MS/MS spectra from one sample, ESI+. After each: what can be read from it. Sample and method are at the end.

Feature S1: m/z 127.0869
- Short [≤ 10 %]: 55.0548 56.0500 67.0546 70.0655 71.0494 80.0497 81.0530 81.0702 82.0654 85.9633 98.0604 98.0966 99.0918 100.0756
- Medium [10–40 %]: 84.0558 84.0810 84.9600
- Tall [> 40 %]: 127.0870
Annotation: Likely formula C6H10N2O ([M+H]+, ion C6H11N2O+). RT = 44 s

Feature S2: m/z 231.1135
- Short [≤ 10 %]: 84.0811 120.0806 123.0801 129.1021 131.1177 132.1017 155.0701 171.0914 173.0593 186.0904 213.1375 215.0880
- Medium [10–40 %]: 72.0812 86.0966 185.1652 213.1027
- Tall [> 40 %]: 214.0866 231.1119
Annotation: Losses from the precursor: NH3 to 214.0866, H2O to 213.1027. Tentative formulas, best first: C13H15N2O2+ (score 0.94, explains 50%). Top candidate: [M+H]+ of C13H14N2O2. If C13H15N2O2+: fragment formulas: 214.0866 C13H12NO2+, 213.1027 C13H13N2O+, 173.0593 C11H9O2+, 123.0801 C8H11O+, 120.0806 C8H10N+, 72.0812 C4H10N+. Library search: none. RT = 127 s

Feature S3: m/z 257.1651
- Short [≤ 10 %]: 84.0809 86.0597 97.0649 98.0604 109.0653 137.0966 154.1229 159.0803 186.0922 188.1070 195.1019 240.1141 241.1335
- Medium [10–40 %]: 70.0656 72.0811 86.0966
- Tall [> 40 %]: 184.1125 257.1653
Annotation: Likely formula C16H20N2O ([M+H]+, ion C16H21N2O+). RT = 150 s.
Candidates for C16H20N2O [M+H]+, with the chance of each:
- N-(9-methyl-1,2,3,4-tetrahydrocarbazol-4-yl)propanamide, CCC(=O)NC1CCCc2c1c1ccccc1n2C (4%)
- N-(6-methyl-2,3,4,9-tetrahydro-1H-carbazol-1-yl)propanamide, CCC(=O)NC1CCCc2c1[nH]c1ccc(C)cc21 (4%)
- N-(6,7,8,9-tetrahydro-5H-carbazol-3-ylmethyl)propanamide, CCC(=O)NCc1ccc2[nH]c3c(c2c1)CCCC3 (3%)
- something else (89%)
Assigned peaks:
- m/z 70.0656 C4H8N+ (C12H13NO lost)
- m/z 72.0811 C4H10N+ (C12H11NO lost)
- m/z 84.0809 C5H10N+ (C11H11NO lost)
- m/z 86.0597 C4H8NO+ (C12H13N lost)
- m/z 86.0966 C5H12N+ (C11H9NO lost)
- m/z 97.0649 C6H9O+ (C10H12N2 lost)
- m/z 98.0604 C5H8NO+ (C11H13N lost)
- m/z 109.0653 C7H9O+ (C9H12N2 lost)
- m/z 137.0966 C9H13O+ (C7H8N2 lost)
- m/z 154.1229 C9H16NO+ (C7H5N lost)
- m/z 159.0803 C11H11O+ (C5H10N2 lost)
- m/z 184.1125 C13H14N+ (C3H7NO lost)
- m/z 186.0922 C12H12NO+ (C4H9N lost)
- m/z 188.1070 C12H14NO+ (C4H7N lost)
- m/z 241.1335 C15H17N2O+ (CH4 lost)
- m/z 257.1653 C16H21N2O+ (precursor)

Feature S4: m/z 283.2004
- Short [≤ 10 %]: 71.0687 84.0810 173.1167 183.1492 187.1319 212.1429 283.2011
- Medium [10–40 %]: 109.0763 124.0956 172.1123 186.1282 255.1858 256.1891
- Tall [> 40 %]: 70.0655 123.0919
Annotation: Ion formula probably C18H24N3+. What was isolated is the M+1 isotope of that ion. RT = 176 s

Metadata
Source: Homo sapiens
Instrument: Q Exactive
This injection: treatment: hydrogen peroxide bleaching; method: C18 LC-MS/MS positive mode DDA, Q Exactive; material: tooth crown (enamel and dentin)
Title: phase 3 300 human teeth samples
